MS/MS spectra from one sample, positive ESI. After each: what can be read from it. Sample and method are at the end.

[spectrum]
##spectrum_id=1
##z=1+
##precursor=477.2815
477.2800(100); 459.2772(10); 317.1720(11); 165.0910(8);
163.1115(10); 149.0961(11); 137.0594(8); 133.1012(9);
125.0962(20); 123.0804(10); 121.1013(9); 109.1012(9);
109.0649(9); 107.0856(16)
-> Fragments with one fitting formula: 163.1115 C11H15O+, 149.0961 C10H13O+, 133.1012 C10H13+, 125.0962 C8H13O+, 123.0804 C8H11O+, 109.1012 C8H13+, 109.0649 C7H9O+, 107.0856 C8H11+. Retention time: 4.2 min.

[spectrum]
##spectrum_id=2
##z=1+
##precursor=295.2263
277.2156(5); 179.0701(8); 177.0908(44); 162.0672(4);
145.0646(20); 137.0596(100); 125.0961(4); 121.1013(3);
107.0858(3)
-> Not annotated. Retention time: 4.2 min.

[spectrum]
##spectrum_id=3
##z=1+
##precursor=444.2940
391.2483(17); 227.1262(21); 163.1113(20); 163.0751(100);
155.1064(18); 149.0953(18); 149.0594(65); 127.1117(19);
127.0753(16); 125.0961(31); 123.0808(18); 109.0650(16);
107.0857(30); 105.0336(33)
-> Fragments with one fitting formula: 155.1064 C9H15O2+, 127.1117 C8H15O+, 127.0753 C7H11O2+, 125.0961 C8H13O+, 123.0808 C8H11O+, 109.0650 C7H9O+, 107.0857 C8H11+. Retention time: 4.1 min.

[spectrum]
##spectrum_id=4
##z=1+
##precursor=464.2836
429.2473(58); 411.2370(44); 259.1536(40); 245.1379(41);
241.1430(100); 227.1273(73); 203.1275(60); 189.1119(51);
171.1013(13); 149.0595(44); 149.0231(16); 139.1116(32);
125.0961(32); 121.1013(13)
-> Fragments with one fitting formula: 139.1116 C9H15O+, 125.0961 C8H13O+. Retention time: 4.2 min.

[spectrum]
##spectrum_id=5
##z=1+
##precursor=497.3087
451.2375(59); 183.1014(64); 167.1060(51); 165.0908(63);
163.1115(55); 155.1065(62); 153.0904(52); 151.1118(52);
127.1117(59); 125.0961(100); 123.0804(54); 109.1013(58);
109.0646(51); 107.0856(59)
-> Fragments with one fitting formula: 155.1065 C9H15O2+, 151.1118 C10H15O+, 127.1117 C8H15O+, 125.0961 C8H13O+, 123.0804 C8H11O+, 109.1013 C8H13+, 109.0646 C7H9O+, 107.0856 C8H11+. Retention time: 4.1 min.

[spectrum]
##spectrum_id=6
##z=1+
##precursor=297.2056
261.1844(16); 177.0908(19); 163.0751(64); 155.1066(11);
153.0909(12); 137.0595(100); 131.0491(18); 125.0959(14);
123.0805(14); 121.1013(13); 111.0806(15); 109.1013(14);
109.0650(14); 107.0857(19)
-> Fragments with one fitting formula: 155.1066 C9H15O2+, 125.0959 C8H13O+, 123.0805 C8H11O+, 111.0806 C7H11O+, 109.1013 C8H13+, 109.0650 C7H9O+, 107.0857 C8H11+. Retention time: 4.1 min.

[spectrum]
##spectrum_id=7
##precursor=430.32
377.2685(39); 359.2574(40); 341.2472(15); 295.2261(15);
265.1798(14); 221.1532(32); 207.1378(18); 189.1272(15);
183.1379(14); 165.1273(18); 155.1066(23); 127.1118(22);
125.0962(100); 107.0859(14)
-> Fragments with one fitting formula: 165.1273 C11H17O+, 155.1066 C9H15O2+, 127.1118 C8H15O+, 125.0962 C8H13O+, 107.0859 C8H11+. Retention time: 4.2 min.

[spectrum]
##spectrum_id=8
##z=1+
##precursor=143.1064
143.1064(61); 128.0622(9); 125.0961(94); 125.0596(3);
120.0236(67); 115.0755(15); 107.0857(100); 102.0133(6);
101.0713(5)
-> Fragments with one fitting formula: 125.0961 C8H13O+, 115.0755 C6H11O2+, 101.0713 C4H9N2O+. Retention time: 4.1 min.

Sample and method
Listed for the study as a whole: Homo sapiens, Felis catus
Mass spectrometer: qExactive
Preparation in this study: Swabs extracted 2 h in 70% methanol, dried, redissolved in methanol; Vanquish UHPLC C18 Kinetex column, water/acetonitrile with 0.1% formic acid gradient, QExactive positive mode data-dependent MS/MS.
Extract: 70% methanol swab extract
Method: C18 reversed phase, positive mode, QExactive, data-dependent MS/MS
Project: Fermentation Festival Samples GNPS
MassIVE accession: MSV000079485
